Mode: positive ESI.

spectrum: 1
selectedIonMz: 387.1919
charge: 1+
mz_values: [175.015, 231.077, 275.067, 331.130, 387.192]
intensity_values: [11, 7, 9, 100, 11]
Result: Best ion formula, uncertain: C22H23N6O+. May be an in-source fragment. (p = 0.64). tR 4.6 min.
Peak assignments: m/z 331.130 C18H15N6O+ | m/z 387.192 precursor

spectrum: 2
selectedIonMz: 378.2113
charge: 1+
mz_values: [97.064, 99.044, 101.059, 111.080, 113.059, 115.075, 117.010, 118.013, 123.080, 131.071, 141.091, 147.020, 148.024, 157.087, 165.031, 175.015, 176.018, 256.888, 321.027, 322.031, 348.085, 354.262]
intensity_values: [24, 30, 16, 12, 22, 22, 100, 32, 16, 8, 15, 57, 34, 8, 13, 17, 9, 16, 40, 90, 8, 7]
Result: Best ion formula, uncertain: C17H32NO8+. A better scan would help confirm this. tR 4.4 min.

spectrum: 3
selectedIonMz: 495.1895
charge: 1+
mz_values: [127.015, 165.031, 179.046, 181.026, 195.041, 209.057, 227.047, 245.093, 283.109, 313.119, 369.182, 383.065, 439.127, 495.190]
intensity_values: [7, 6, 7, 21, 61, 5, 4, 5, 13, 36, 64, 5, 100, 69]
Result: Losses from the precursor: C4H8 to 439.127. Formula candidates: C21H37O9P2+ 0.79. Top candidate: [M+H]+ of C21H36O9P2. If C21H37O9P2+: fragment formulas: 439.127 C17H29O9P2+, 383.065 C13H21O9P2+, 369.182 C19H30O5P+, 313.119 C15H22O5P+, 283.109 C14H20O4P+, 245.093 C11H18O4P+, 227.047 C10H12O4P+, 209.057 C7H14O5P+, 195.041 C6H12O5P+, 181.026 C5H10O5P+, 179.046 C6H12O4P+, 165.031 C5H10O4P+, 127.015 C2H8O4P+. tR 4.5 min.

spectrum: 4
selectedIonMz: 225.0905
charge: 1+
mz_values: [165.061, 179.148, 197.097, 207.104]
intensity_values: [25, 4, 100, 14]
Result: Composition C15H13O2+; not identified further. A better scan would help confirm this. tR 4.4 min.

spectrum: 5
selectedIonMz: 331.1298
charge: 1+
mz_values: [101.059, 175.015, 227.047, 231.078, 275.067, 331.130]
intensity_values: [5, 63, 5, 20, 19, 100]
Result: Best ion formula, uncertain: C15H24O6P+. (p = 0.50). tR 4.5 min.
Structure candidates for C15H23O6P [M+H]+, most likely first: CCCCOP(=O)(OCC1(CO)COC1)Oc1ccccc1 (in silico) (15%) | none of these (85%)
Peak assignments: m/z 101.059 C5H9O2+ | m/z 175.015 C6H8O4P+ | m/z 227.047 C10H12O4P+ | m/z 231.078 C10H16O4P+ | m/z 275.067 C11H16O6P+ | m/z 331.130 precursor

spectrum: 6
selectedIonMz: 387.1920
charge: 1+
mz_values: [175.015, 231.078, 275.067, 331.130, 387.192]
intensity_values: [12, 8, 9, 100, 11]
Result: Losses from the precursor: C4H8 to 331.130. Formula candidates: C19H32O6P+ 0.46. tR 4.4 min.

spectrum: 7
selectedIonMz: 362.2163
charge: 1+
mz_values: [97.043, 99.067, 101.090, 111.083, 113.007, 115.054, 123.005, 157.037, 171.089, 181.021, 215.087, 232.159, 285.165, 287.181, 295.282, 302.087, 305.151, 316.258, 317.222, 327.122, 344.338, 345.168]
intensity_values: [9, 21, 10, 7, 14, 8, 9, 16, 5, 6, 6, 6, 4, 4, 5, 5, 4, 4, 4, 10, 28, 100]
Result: Composition C17H32NO7+; not identified further. A better scan would help confirm this. tR 4.4 min.

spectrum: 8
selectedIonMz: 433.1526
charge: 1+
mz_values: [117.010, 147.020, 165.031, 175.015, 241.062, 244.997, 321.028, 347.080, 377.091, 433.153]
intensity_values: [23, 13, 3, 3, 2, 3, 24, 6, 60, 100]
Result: Best ion formula, uncertain: C19H31O7P2+. (p = 0.54). tR 4.4 min.
Structure candidates for C19H30O7P2 [M+H]+, most likely first: CC(C)(C)c1ccc(OP2(=O)OCC3(COP(=O)(O)C3)CO2)c(C(C)(C)C)c1 (in silico) (16%) | none of these (84%)
Peak assignments: m/z 147.020 C5H8O3P+ | m/z 165.031 C5H10O4P+ | m/z 175.015 C6H8O4P+ | m/z 244.997 C5H11O7P2+ | m/z 321.028 C11H15O7P2+ | m/z 347.080 C14H21O6P2+ | m/z 377.091 C15H23O7P2+ | m/z 433.153 precursor

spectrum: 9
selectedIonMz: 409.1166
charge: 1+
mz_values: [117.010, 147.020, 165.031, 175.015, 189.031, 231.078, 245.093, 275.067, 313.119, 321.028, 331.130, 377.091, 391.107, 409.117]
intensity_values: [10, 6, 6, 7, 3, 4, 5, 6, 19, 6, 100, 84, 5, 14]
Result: Likely metal adduct ion. (p = 0.80). tR 4.4 min.

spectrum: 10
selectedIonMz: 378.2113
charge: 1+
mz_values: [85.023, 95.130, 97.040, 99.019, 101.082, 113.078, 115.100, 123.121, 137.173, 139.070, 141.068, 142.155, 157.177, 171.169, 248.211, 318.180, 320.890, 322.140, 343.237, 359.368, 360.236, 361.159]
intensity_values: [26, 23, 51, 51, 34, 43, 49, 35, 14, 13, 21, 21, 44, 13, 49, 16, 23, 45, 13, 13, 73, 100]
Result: Best ion formula, uncertain: C17H32NO8+. A better scan would help confirm this. Much of the strong signal is not assigned to this ion. tR 4.6 min.

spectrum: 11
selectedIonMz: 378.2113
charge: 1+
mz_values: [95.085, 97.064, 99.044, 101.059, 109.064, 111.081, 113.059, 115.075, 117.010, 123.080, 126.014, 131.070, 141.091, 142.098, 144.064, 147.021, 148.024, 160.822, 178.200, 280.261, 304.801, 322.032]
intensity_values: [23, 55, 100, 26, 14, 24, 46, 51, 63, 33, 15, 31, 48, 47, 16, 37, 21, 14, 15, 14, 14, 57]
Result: Best ion formula, uncertain: C17H32NO8+. A better scan would help confirm this. (p = 0.77). tR 4.6 min.
Peak assignments: m/z 95.085 C7H11+ | m/z 97.064 C6H9O+ | m/z 99.044 C5H7O2+ | m/z 101.059 C5H9O2+ | m/z 109.064 C7H9O+ | m/z 111.081 C7H11O+ | m/z 113.059 C6H9O2+ | m/z 115.075 C6H11O2+ | m/z 123.080 C8H11O+ | m/z 131.070 C6H11O3+ | m/z 141.091 C8H13O2+ | m/z 148.024 C4H6NO5+

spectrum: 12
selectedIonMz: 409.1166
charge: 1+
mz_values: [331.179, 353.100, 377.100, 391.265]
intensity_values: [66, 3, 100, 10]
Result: Likely metal adduct ion. A better scan would help confirm this. (p = 0.79). tR 4.4 min.

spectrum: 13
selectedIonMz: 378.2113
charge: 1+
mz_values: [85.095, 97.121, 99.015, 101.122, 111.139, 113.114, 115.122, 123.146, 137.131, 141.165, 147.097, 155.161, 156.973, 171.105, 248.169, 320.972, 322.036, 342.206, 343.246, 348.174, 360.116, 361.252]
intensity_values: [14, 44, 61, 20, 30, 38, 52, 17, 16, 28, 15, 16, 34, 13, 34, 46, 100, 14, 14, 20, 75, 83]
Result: Best ion formula, uncertain: C17H32NO8+. A better scan would help confirm this. Much of the strong signal is not assigned to this ion. tR 4.4 min.

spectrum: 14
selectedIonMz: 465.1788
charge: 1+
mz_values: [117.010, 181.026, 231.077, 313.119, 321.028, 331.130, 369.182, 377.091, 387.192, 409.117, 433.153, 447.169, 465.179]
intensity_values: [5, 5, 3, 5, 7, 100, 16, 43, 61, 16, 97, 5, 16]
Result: Losses from the precursor: CH4O to 433.153, C4H8 to 409.117. Formula candidates: C20H35O8P2+ 0.74. Top candidate: [M+H]+ of C20H34O8P2. If C20H35O8P2+: fragment formulas: 447.169 C20H33O7P2+, 433.153 C19H31O7P2+, 409.117 C16H27O8P2+, 377.091 C15H23O7P2+, 369.182 C19H30O5P+, 321.028 C11H15O7P2+, 313.119 C15H22O5P+, 181.026 C5H10O5P+. tR 4.4 min.

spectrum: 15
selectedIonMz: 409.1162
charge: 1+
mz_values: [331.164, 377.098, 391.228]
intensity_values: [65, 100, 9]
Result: Likely metal adduct ion. A better scan would help confirm this. (p = 0.79). tR 4.3 min.

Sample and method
Mass spectrometer: LTQ Velos ETD
Sample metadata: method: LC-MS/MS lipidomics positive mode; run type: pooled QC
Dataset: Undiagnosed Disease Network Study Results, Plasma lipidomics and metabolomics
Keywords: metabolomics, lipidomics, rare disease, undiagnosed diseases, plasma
